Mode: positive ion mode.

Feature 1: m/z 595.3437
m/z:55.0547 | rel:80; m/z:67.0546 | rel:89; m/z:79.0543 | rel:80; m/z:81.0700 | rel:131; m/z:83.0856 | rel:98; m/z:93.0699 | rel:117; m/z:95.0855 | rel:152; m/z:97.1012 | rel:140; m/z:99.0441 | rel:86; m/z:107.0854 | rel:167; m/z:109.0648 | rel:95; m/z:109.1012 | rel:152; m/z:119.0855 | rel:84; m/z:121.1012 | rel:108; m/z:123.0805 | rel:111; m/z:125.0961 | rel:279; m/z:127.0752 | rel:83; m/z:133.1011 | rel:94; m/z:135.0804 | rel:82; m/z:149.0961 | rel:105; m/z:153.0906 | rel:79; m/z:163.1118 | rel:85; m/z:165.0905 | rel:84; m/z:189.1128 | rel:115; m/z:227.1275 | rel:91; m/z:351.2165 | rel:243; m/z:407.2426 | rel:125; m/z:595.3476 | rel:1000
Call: Ion formula probably C32H51O10+. This scan alone may not settle the call. It comes off at 3.5 min.
Peak formulas, by exact mass: 55.0547 C4H7+; 67.0546 C5H7+; 79.0543 C6H7+; 81.0700 C6H9+; 83.0856 C6H11+; 93.0699 C7H9+; 95.0855 C7H11+; 97.1012 C7H13+; 99.0441 C5H7O2+; 107.0854 C8H11+; 109.0648 C7H9O+; 109.1012 C8H13+; 119.0855 C9H11+; 127.0752 C7H11O2+; 149.0961 C10H13O+; 153.0906 C9H13O2+; 163.1118 C11H15O+; 165.0905 C10H13O2+; 189.1128 C9H17O4+; 227.1275 C12H19O4+; 351.2165 C20H31O5+; 407.2426 C23H35O6+ (C9H16O4 lost); 595.3476 C32H51O10+ (precursor)

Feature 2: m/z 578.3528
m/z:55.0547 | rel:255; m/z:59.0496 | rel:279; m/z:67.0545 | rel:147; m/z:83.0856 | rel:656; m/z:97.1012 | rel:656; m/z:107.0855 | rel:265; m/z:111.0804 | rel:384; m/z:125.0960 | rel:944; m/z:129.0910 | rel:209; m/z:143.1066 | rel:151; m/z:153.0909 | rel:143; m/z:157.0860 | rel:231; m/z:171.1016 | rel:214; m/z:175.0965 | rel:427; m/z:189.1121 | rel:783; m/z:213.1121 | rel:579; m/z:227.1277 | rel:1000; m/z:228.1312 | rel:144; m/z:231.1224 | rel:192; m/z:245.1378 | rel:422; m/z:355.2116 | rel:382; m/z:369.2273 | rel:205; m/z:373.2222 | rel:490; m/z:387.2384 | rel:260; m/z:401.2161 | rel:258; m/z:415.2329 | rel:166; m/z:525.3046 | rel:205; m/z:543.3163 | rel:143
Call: Ion formula probably C28H52NO11+. It comes off at 3.4 min.
Peak formulas, by exact mass: 55.0547 C4H7+; 59.0496 C3H7O+; 67.0545 C5H7+; 83.0856 C6H11+; 97.1012 C7H13+; 107.0855 C8H11+; 111.0804 C7H11O+; 129.0910 C7H13O2+; 143.1066 C8H15O2+; 153.0909 C9H13O2+; 157.0860 C8H13O3+; 171.1016 C9H15O3+; 175.0965 C8H15O4+; 189.1121 C9H17O4+; 213.1121 C11H17O4+; 227.1277 C12H19O4+; 231.1224 C11H19O5+; 245.1378 C12H21O5+; 355.2116 C19H31O6+; 369.2273 C20H33O6+; 373.2222 C19H33O7+; 387.2384 C20H35O7+ (C8H17NO4 lost); 401.2161 C20H33O8+ (C8H19NO3 lost); 415.2329 C21H35O8+ (C7H17NO3 lost); 525.3046 C28H45O9+ (2 H2O + NH3 lost); 543.3163 C28H47O10+ (H2O + NH3 lost)

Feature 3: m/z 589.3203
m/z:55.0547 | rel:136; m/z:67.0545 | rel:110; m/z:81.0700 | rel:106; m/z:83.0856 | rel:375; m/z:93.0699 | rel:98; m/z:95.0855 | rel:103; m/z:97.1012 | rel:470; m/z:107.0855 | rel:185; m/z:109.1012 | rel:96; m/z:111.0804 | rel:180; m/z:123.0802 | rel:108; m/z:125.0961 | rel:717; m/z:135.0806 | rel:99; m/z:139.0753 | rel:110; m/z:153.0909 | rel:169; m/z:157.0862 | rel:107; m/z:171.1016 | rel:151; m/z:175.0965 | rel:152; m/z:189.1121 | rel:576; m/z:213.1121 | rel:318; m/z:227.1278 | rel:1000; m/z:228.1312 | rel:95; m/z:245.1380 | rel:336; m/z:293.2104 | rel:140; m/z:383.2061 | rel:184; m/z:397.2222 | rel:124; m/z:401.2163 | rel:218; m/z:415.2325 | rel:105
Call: Ion formula probably C29H49O12+. It comes off at 3.5 min.
Peak formulas, by exact mass: 55.0547 C4H7+; 67.0545 C5H7+; 81.0700 C6H9+; 83.0856 C6H11+; 93.0699 C7H9+; 95.0855 C7H11+; 97.1012 C7H13+; 107.0855 C8H11+; 109.1012 C8H13+; 111.0804 C7H11O+; 139.0753 C8H11O2+; 153.0909 C9H13O2+; 157.0862 C8H13O3+; 171.1016 C9H15O3+; 175.0965 C8H15O4+; 189.1121 C9H17O4+; 213.1121 C11H17O4+; 227.1278 C12H19O4+; 245.1380 C12H21O5+; 293.2104 C18H29O3+; 383.2061 C20H31O7+; 397.2222 C21H33O7+ (C8H16O5 lost); 401.2163 C20H33O8+ (C9H16O4 lost); 415.2325 C21H35O8+ (C8H14O4 lost)

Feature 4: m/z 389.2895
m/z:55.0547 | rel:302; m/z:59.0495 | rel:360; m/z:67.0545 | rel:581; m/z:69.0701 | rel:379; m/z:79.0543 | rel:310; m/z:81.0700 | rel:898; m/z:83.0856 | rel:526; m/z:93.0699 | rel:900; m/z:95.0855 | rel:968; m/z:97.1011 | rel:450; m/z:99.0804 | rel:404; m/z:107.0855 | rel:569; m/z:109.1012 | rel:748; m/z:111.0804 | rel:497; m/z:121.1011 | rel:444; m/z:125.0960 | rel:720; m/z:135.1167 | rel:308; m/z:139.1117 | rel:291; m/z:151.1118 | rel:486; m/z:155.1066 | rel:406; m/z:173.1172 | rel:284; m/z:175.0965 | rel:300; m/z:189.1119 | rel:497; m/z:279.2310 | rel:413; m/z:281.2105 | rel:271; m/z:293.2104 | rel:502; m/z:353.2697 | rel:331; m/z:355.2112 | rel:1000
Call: Composition C21H41O6+; not identified further. It comes off at 3.5 min.
Peak formulas, by exact mass: 55.0547 C4H7+; 59.0495 C3H7O+; 67.0545 C5H7+; 69.0701 C5H9+; 79.0543 C6H7+; 81.0700 C6H9+; 83.0856 C6H11+; 93.0699 C7H9+; 95.0855 C7H11+; 97.1011 C7H13+; 99.0804 C6H11O+; 107.0855 C8H11+; 109.1012 C8H13+; 111.0804 C7H11O+; 135.1167 C10H15+; 139.1117 C9H15O+; 151.1118 C10H15O+; 155.1066 C9H15O2+; 173.1172 C9H17O3+; 175.0965 C8H15O4+; 189.1119 C9H17O4+; 279.2310 C18H31O2+ (C3H10O4 lost); 293.2104 C18H29O3+ (C3H12O3 lost); 353.2697 C21H37O4+ (2 H2O lost)

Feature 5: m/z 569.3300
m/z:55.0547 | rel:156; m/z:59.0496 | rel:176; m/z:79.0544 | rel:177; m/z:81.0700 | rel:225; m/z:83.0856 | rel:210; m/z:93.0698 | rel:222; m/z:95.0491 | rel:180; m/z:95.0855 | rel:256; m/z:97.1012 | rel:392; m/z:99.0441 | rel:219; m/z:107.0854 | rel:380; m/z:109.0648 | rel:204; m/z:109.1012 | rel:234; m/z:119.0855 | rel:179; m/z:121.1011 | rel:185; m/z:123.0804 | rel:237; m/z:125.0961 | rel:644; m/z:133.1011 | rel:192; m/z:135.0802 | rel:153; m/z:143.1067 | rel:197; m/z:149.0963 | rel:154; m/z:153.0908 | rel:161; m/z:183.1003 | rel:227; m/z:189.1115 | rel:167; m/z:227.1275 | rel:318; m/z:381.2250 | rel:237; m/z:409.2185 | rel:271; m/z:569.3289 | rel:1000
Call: Ion C28H50NaO10+, likely [M+Na]+ of C28H50O10; structure open. Another ion of the same compound would help confirm this. It comes off at 3.5 min.
Peak formulas, by exact mass: 55.0547 C4H7+; 59.0496 C3H7O+; 79.0544 C6H7+; 81.0700 C6H9+; 83.0856 C6H11+; 93.0698 C7H9+; 95.0491 C6H7O+; 95.0855 C7H11+; 97.1012 C7H13+; 99.0441 C5H7O2+; 107.0854 C8H11+; 109.0648 C7H9O+; 109.1012 C8H13+; 119.0855 C9H11+; 143.1067 C8H15O2+; 149.0963 C10H13O+; 153.0908 C9H13O2+; 189.1115 C9H17O4+; 227.1275 C12H19O4+; 409.2185 C20H34NaO7+ (C8H16O3 lost); 569.3289 C28H50NaO10+ (precursor)

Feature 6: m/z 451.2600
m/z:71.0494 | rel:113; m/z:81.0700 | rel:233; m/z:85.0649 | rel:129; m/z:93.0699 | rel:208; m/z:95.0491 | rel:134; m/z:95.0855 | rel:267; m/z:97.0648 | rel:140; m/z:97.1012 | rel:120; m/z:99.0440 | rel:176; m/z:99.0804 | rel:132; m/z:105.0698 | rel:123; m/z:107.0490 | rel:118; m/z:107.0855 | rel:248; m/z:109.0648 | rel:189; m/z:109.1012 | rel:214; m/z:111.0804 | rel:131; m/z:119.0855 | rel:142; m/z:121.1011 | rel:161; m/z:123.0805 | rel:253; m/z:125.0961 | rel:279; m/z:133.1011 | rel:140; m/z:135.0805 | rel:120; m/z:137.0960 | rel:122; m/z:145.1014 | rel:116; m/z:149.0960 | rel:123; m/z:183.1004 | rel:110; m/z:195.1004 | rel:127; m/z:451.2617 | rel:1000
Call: Ion formula probably C27H40KO3+. Another ion of the same compound would help confirm this. It comes off at 3.5 min.
Peak formulas, by exact mass: 71.0494 C4H7O+; 81.0700 C6H9+; 85.0649 C5H9O+; 93.0699 C7H9+; 95.0491 C6H7O+; 95.0855 C7H11+; 97.0648 C6H9O+; 97.1012 C7H13+; 99.0440 C5H7O2+; 99.0804 C6H11O+; 105.0698 C8H9+; 107.0490 C7H7O+; 107.0855 C8H11+; 109.0648 C7H9O+; 109.1012 C8H13+; 111.0804 C7H11O+; 119.0855 C9H11+; 137.0960 C9H13O+; 145.1014 C11H13+; 149.0960 C10H13O+; 183.1004 C10H15O3+; 195.1004 C11H15O3+; 451.2617 C27H40KO3+ (precursor)

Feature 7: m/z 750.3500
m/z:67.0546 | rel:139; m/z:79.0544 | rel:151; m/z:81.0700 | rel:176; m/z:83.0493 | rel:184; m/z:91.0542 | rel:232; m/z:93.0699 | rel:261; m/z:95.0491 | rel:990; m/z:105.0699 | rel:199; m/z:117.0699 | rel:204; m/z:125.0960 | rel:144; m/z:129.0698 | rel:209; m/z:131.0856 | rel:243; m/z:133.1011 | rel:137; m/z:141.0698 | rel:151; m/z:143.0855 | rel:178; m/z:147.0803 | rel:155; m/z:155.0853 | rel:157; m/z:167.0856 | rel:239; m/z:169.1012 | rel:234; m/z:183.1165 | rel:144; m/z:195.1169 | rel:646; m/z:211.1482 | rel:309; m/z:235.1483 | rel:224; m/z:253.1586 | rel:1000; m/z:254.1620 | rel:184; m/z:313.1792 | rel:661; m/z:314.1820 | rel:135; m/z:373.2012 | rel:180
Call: Ion C34H56NO17+, likely [M+NH4]+ of C34H52O17; structure open. It comes off at 3.5 min.
Peak formulas, by exact mass: 67.0546 C5H7+; 79.0544 C6H7+; 81.0700 C6H9+; 83.0493 C5H7O+; 91.0542 C7H7+; 93.0699 C7H9+; 95.0491 C6H7O+; 105.0699 C8H9+; 117.0699 C9H9+; 129.0698 C10H9+; 131.0856 C10H11+; 141.0698 C11H9+; 143.0855 C11H11+; 147.0803 C10H11O+; 155.0853 C12H11+; 167.0856 C13H11+; 169.1012 C13H13+; 183.1165 C14H15+; 195.1169 C15H15+; 211.1482 C16H19+; 235.1483 C18H19+; 253.1586 C18H21O+; 313.1792 C20H25O3+; 373.2012 C22H29O5+

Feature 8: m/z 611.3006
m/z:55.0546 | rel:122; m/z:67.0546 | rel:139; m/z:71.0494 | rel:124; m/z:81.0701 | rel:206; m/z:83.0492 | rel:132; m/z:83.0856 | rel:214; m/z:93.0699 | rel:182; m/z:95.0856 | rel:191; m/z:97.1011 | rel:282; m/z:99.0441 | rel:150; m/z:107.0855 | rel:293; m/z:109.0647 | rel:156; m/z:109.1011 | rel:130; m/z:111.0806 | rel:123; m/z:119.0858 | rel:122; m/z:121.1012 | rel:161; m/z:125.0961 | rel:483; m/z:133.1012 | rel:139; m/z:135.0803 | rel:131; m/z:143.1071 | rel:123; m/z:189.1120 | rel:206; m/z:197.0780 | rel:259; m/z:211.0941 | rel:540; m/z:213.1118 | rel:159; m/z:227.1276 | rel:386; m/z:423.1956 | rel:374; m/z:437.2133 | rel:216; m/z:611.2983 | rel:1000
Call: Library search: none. Formula: undetermined. Low-mass fragments fit 143.1071 C8H15O2+, 119.0858 C9H11+, 109.1011 C8H13+, 107.0855 C8H11+, 97.1011 C7H13+, 95.0856 C7H11+, 93.0699 C7H9+, 83.0856 C6H11+, 81.0701 C6H9+, 67.0546 C5H7+, 55.0546 C4H7+. It comes off at 3.5 min.

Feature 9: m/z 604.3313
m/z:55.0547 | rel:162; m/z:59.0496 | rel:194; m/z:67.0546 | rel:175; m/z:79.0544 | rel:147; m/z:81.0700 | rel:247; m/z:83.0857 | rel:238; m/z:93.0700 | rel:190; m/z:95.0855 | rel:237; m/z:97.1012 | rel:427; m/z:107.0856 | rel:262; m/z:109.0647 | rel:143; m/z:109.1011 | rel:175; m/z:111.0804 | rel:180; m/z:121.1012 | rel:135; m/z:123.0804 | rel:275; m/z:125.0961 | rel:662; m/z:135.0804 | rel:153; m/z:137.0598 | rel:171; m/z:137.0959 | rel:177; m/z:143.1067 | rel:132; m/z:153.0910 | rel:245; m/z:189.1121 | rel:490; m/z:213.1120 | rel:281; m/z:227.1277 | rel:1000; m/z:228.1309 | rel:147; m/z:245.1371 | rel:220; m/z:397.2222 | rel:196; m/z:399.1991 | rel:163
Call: Ion C29H50NO12+, likely [M+NH4]+ of C29H46O12; structure open. This scan alone may not settle the call. It comes off at 3.4 min.
Peak formulas, by exact mass: 55.0547 C4H7+; 59.0496 C3H7O+; 67.0546 C5H7+; 79.0544 C6H7+; 81.0700 C6H9+; 83.0857 C6H11+; 93.0700 C7H9+; 95.0855 C7H11+; 97.1012 C7H13+; 107.0856 C8H11+; 109.0647 C7H9O+; 109.1011 C8H13+; 111.0804 C7H11O+; 137.0598 C8H9O2+; 137.0959 C9H13O+; 143.1067 C8H15O2+; 153.0910 C9H13O2+; 189.1121 C9H17O4+; 213.1120 C11H17O4+; 227.1277 C12H19O4+; 245.1371 C12H21O5+; 397.2222 C21H33O7+; 399.1991 C20H31O8+

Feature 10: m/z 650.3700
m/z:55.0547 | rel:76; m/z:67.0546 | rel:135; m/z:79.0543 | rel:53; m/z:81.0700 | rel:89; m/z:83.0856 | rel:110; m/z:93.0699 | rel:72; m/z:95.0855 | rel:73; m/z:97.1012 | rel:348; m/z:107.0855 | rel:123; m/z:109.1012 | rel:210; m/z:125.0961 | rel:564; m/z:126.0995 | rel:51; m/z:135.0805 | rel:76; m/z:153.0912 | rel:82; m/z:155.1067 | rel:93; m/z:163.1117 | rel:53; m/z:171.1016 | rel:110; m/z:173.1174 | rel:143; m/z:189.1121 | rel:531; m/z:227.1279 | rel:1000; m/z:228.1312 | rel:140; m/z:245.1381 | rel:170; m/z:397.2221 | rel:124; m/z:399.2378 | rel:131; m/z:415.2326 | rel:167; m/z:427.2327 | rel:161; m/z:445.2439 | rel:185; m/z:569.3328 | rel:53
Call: Ion formula probably C31H56NO13+. It comes off at 3.4 min.
Peak formulas, by exact mass: 55.0547 C4H7+; 67.0546 C5H7+; 79.0543 C6H7+; 81.0700 C6H9+; 83.0856 C6H11+; 93.0699 C7H9+; 95.0855 C7H11+; 97.1012 C7H13+; 107.0855 C8H11+; 109.1012 C8H13+; 153.0912 C9H13O2+; 155.1067 C9H15O2+; 163.1117 C11H15O+; 171.1016 C9H15O3+; 173.1174 C9H17O3+; 189.1121 C9H17O4+; 227.1279 C12H19O4+; 245.1381 C12H21O5+; 397.2221 C21H33O7+; 399.2378 C21H35O7+; 415.2326 C21H35O8+; 427.2327 C22H35O8+; 445.2439 C22H37O9+; 569.3328 C30H49O10+ (CH7NO3 lost)

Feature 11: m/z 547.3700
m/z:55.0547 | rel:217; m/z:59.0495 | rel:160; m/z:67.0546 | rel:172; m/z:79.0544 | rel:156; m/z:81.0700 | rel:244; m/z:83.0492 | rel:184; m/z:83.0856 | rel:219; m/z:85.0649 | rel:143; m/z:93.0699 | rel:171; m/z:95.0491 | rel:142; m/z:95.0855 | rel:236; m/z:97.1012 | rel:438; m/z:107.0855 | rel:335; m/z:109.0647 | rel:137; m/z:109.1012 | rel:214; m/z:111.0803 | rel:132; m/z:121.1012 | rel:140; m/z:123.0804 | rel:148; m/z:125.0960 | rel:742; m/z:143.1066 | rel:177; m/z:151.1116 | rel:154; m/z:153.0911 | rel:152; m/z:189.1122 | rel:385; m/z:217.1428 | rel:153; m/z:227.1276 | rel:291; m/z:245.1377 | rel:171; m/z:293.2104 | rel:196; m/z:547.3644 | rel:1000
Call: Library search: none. Formula: undetermined. Low-mass fragments fit 109.1012 C8H13+, 107.0855 C8H11+, 97.1012 C7H13+, 95.0855 C7H11+, 93.0699 C7H9+, 83.0856 C6H11+, 81.0700 C6H9+, 79.0544 C6H7+, 67.0546 C5H7+, 59.0495 C3H7O+, 55.0547 C4H7+. It comes off at 3.5 min.

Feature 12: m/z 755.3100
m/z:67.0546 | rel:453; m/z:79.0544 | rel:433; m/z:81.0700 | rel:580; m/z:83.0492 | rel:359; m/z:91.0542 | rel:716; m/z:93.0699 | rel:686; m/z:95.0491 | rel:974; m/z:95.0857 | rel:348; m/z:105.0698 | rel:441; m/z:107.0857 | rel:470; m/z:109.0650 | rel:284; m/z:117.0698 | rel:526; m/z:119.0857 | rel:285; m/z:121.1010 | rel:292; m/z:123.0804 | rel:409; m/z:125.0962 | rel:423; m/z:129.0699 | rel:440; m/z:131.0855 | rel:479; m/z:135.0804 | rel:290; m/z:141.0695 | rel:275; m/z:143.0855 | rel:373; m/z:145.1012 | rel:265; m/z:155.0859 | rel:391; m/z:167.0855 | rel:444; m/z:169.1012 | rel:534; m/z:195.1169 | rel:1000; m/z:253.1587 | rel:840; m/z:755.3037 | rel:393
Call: Ion formula probably C34H52NaO17+. Another ion of the same compound would help confirm this. It comes off at 3.5 min.
Peak formulas, by exact mass: 67.0546 C5H7+; 79.0544 C6H7+; 81.0700 C6H9+; 83.0492 C5H7O+; 91.0542 C7H7+; 93.0699 C7H9+; 95.0491 C6H7O+; 95.0857 C7H11+; 105.0698 C8H9+; 107.0857 C8H11+; 109.0650 C7H9O+; 117.0698 C9H9+; 119.0857 C9H11+; 129.0699 C10H9+; 131.0855 C10H11+; 141.0695 C11H9+; 143.0855 C11H11+; 145.1012 C11H13+; 155.0859 C12H11+; 167.0855 C13H11+; 169.1012 C13H13+; 195.1169 C15H15+; 253.1587 C18H21O+; 755.3037 C34H52NaO17+ (precursor)

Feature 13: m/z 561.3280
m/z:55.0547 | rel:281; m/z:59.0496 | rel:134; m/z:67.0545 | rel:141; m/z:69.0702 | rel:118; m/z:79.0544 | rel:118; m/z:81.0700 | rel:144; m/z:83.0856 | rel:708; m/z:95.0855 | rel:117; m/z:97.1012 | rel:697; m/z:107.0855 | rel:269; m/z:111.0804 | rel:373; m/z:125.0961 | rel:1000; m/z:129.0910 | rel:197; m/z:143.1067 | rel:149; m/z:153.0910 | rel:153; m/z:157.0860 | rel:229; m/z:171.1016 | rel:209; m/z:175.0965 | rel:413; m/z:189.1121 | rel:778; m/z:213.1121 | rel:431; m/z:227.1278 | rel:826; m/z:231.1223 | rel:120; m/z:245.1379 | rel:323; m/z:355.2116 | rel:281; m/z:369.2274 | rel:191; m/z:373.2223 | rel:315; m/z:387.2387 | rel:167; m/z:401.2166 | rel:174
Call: Ion formula probably C28H49O11+. It comes off at 3.4 min.
Peak formulas, by exact mass: 55.0547 C4H7+; 59.0496 C3H7O+; 67.0545 C5H7+; 69.0702 C5H9+; 79.0544 C6H7+; 81.0700 C6H9+; 83.0856 C6H11+; 95.0855 C7H11+; 97.1012 C7H13+; 107.0855 C8H11+; 111.0804 C7H11O+; 129.0910 C7H13O2+; 143.1067 C8H15O2+; 153.0910 C9H13O2+; 157.0860 C8H13O3+; 171.1016 C9H15O3+; 175.0965 C8H15O4+; 189.1121 C9H17O4+; 213.1121 C11H17O4+; 227.1278 C12H19O4+; 231.1223 C11H19O5+; 245.1379 C12H21O5+; 355.2116 C19H31O6+; 369.2274 C20H33O6+ (C8H16O5 lost); 373.2223 C19H33O7+ (C9H16O4 lost); 387.2387 C20H35O7+ (C8H14O4 lost); 401.2166 C20H33O8+ (C8H16O3 lost)

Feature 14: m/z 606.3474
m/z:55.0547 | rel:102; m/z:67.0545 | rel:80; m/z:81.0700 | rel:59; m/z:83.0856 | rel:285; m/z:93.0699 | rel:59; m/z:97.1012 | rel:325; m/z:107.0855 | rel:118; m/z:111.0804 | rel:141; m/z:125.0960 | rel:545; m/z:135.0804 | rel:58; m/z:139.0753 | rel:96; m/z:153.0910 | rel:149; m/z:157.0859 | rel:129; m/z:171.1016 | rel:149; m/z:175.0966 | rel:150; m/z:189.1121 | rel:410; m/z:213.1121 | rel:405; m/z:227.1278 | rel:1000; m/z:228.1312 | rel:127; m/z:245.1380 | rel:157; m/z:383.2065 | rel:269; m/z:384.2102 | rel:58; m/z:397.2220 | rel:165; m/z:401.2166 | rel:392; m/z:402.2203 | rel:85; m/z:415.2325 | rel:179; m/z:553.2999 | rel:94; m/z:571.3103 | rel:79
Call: Ion formula probably C29H52NO12+. It comes off at 3.5 min.
Peak formulas, by exact mass: 55.0547 C4H7+; 67.0545 C5H7+; 81.0700 C6H9+; 83.0856 C6H11+; 93.0699 C7H9+; 97.1012 C7H13+; 107.0855 C8H11+; 111.0804 C7H11O+; 139.0753 C8H11O2+; 153.0910 C9H13O2+; 157.0859 C8H13O3+; 171.1016 C9H15O3+; 175.0966 C8H15O4+; 189.1121 C9H17O4+; 213.1121 C11H17O4+; 227.1278 C12H19O4+; 245.1380 C12H21O5+; 383.2065 C20H31O7+; 397.2220 C21H33O7+; 401.2166 C20H33O8+; 415.2325 C21H35O8+ (C8H17NO4 lost); 553.2999 C29H45O10+ (2 H2O + NH3 lost); 571.3103 C29H47O11+ (H2O + NH3 lost)

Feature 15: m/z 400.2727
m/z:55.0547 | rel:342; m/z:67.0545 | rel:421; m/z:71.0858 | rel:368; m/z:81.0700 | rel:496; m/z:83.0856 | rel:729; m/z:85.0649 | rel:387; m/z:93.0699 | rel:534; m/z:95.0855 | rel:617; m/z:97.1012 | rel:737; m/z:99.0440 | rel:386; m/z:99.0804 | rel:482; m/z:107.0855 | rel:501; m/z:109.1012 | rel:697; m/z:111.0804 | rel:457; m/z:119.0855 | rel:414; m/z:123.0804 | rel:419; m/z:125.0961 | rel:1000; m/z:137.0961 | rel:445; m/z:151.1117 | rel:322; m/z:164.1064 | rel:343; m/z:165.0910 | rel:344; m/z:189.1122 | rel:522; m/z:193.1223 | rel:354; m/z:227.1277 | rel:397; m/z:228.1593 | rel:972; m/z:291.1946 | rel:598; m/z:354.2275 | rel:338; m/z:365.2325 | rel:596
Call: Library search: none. Formula: undetermined. Low-mass fragments fit 119.0855 C9H11+, 109.1012 C8H13+, 107.0855 C8H11+, 97.1012 C7H13+, 95.0855 C7H11+, 93.0699 C7H9+, 83.0856 C6H11+, 81.0700 C6H9+, 71.0858 C5H11+, 67.0545 C5H7+, 55.0547 C4H7+. It comes off at 3.5 min.

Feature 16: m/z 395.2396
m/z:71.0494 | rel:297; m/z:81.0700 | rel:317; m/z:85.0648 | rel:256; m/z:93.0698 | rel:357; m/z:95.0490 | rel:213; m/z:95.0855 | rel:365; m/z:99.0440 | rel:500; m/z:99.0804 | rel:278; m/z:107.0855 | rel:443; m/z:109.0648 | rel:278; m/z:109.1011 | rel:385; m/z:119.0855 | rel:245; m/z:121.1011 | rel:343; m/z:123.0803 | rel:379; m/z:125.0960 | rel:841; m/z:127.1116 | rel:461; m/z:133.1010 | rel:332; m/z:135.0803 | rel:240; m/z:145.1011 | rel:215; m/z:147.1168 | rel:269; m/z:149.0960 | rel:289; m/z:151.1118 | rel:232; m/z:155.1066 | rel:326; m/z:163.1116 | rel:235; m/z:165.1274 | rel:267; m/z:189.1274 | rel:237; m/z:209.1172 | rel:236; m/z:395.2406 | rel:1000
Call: Ion formula probably C22H35O6+. It comes off at 3.5 min.
Candidates for C22H34O6 [M+H]+, with the chance of each: CC1(C)OC2(CCC(C)(C3CCC(C4(C)CCC(=O)O4)O3)O2)C2(C)CCC1O2: 23%; something else: 77%
Peak formulas, by exact mass: 71.0494 C4H7O+; 81.0700 C6H9+; 85.0648 C5H9O+; 93.0698 C7H9+; 95.0490 C6H7O+; 95.0855 C7H11+; 99.0440 C5H7O2+; 99.0804 C6H11O+; 107.0855 C8H11+; 109.0648 C7H9O+; 109.1011 C8H13+; 119.0855 C9H11+; 127.1116 C8H15O+; 145.1011 C11H13+; 147.1168 C11H15+; 149.0960 C10H13O+; 151.1118 C10H15O+; 155.1066 C9H15O2+; 163.1116 C11H15O+; 165.1274 C11H17O+; 189.1274 C13H17O+; 209.1172 C12H17O3+ (C10H18O3 lost); 395.2406 C22H35O6+ (precursor)

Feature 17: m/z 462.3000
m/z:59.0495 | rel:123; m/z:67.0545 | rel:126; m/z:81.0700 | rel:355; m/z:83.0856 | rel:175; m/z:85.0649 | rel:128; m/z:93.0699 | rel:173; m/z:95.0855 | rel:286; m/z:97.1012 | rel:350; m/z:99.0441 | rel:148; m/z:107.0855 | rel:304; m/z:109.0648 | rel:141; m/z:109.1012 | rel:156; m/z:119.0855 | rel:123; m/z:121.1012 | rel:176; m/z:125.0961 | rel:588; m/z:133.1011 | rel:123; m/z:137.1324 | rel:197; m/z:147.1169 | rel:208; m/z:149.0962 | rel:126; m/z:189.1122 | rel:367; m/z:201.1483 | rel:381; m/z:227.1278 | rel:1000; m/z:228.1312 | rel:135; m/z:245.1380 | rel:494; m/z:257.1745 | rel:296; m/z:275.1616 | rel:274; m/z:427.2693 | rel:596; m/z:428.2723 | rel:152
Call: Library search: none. Formula: undetermined. Low-mass fragments fit 147.1169 C11H15+, 137.1324 C10H17+, 119.0855 C9H11+, 109.1012 C8H13+, 107.0855 C8H11+, 97.1012 C7H13+, 95.0855 C7H11+, 93.0699 C7H9+, 83.0856 C6H11+, 81.0700 C6H9+, 67.0545 C5H7+, 59.0495 C3H7O+. It comes off at 3.5 min.

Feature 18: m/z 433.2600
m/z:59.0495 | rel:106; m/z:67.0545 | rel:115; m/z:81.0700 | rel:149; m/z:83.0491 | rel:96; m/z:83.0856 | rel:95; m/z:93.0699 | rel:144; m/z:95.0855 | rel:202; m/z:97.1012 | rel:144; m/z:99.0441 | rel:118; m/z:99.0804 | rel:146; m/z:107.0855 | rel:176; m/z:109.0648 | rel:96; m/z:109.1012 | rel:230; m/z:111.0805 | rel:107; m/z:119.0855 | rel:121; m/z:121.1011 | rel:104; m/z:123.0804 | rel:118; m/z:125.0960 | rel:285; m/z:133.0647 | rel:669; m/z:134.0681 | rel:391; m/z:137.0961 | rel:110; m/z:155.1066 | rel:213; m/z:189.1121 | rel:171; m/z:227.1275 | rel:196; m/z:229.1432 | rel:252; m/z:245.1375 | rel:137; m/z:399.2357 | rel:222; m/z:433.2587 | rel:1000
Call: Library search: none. Formula: undetermined. Low-mass fragments fit 119.0855 C9H11+, 109.1012 C8H13+, 107.0855 C8H11+, 97.1012 C7H13+, 95.0855 C7H11+, 93.0699 C7H9+, 83.0856 C6H11+, 81.0700 C6H9+, 67.0545 C5H7+, 59.0495 C3H7O+. It comes off at 3.4 min.

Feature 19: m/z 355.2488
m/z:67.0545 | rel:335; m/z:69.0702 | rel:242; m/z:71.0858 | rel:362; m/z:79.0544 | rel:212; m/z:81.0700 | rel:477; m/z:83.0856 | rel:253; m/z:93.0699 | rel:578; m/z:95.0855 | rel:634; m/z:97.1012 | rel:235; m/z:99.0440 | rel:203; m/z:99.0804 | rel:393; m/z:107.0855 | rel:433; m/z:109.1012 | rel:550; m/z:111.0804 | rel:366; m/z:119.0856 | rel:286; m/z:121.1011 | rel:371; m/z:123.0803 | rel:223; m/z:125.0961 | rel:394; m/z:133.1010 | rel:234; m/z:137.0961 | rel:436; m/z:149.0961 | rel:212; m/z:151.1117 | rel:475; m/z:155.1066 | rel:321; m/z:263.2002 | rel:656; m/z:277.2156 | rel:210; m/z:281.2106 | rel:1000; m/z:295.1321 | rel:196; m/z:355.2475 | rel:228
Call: Ion formula probably C20H35O5+. It comes off at 3.5 min.
Peak formulas, by exact mass: 67.0545 C5H7+; 69.0702 C5H9+; 71.0858 C5H11+; 79.0544 C6H7+; 81.0700 C6H9+; 83.0856 C6H11+; 93.0699 C7H9+; 95.0855 C7H11+; 97.1012 C7H13+; 99.0440 C5H7O2+; 99.0804 C6H11O+; 107.0855 C8H11+; 109.1012 C8H13+; 111.0804 C7H11O+; 119.0856 C9H11+; 137.0961 C9H13O+; 149.0961 C10H13O+; 151.1117 C10H15O+; 155.1066 C9H15O2+; 263.2002 C17H27O2+ (C3H8O3 lost); 277.2156 C18H29O2+ (C2H6O3 lost); 281.2106 C17H29O3+ (C3H6O2 lost); 355.2475 C20H35O5+ (precursor)

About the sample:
Source: Homo sapiens
Acquired on: Q Exactive
This injection: time: day 4; method: C18 reverse phase, positive ESI, Q Exactive; extract: ethanol-water (9:1); material: oral cavity swab
Tags: SEED, untargeted metabolomics, fecal
